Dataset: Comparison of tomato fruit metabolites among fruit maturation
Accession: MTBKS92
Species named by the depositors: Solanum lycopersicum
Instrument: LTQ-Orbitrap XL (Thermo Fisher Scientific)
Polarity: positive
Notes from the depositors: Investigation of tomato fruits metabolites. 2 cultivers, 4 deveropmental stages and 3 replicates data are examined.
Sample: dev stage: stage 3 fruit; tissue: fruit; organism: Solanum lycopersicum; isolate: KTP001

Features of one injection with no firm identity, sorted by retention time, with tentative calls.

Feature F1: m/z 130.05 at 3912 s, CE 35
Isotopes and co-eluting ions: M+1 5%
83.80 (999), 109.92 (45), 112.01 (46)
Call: Tentative composition C5H8NO3+. This spectrum alone may not be enough to confirm it.

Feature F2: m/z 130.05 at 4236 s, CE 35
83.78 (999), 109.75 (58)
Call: Tentative composition C5H8NO3+. This spectrum alone may not be enough to confirm it.

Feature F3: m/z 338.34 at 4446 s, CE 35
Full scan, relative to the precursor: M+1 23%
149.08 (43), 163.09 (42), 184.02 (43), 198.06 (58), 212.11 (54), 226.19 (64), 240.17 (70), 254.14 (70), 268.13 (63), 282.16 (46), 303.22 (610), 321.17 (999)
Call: Tentative composition C22H44NO+. This spectrum alone may not be enough to confirm it.

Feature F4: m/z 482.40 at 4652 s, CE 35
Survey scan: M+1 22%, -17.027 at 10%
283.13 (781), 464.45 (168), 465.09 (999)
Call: Tentative composition C25H56NO7+. This spectrum alone may not be enough to confirm it.

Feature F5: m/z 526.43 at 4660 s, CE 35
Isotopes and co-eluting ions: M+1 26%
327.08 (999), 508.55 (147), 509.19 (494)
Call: Tentative composition C27H60NO8+. This spectrum alone may not be enough to confirm it.

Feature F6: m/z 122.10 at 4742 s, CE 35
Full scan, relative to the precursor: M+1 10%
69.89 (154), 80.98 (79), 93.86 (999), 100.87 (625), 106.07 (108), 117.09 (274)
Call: Tentative composition C8H12N+. This spectrum alone may not be enough to confirm it.

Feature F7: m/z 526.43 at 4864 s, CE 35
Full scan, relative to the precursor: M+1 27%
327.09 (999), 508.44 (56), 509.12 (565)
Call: Tentative composition C27H60NO8+. This spectrum alone may not be enough to confirm it.

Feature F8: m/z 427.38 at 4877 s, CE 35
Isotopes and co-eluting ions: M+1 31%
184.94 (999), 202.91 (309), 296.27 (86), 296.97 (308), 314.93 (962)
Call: Tentative composition C26H51O4+. This spectrum alone may not be enough to confirm it.

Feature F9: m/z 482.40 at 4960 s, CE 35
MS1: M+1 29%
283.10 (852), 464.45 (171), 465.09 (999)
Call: Tentative composition C25H56NO7+. This spectrum alone may not be enough to confirm it.

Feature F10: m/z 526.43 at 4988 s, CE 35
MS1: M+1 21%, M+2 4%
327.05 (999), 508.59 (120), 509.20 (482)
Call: Tentative composition C27H60NO8+. This spectrum alone may not be enough to confirm it.

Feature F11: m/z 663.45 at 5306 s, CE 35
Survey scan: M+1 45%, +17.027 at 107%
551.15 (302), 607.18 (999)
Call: Tentative composition C42H64O4P+. This spectrum alone may not be enough to confirm it.

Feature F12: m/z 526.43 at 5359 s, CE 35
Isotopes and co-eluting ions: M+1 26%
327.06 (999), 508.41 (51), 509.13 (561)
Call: Tentative composition C27H60NO8+. This spectrum alone may not be enough to confirm it.

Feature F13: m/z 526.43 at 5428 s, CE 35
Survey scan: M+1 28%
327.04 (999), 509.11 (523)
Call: Tentative composition C27H60NO8+. This spectrum alone may not be enough to confirm it.

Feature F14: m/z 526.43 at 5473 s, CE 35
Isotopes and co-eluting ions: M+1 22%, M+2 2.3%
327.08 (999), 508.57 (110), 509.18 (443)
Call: Tentative composition C27H60NO8+. This spectrum alone may not be enough to confirm it.

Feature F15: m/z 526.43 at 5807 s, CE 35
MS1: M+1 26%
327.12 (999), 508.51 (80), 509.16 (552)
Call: Tentative composition C27H60NO8+. This spectrum alone may not be enough to confirm it.

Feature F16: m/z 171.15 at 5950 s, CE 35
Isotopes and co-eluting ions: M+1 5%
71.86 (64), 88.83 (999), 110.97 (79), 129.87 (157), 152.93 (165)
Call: Tentative composition C9H19N2O+. This spectrum alone may not be enough to confirm it.

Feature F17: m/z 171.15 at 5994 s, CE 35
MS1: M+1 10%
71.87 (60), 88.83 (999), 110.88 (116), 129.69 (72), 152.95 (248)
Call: Tentative composition C9H19N2O+. This spectrum alone may not be enough to confirm it.
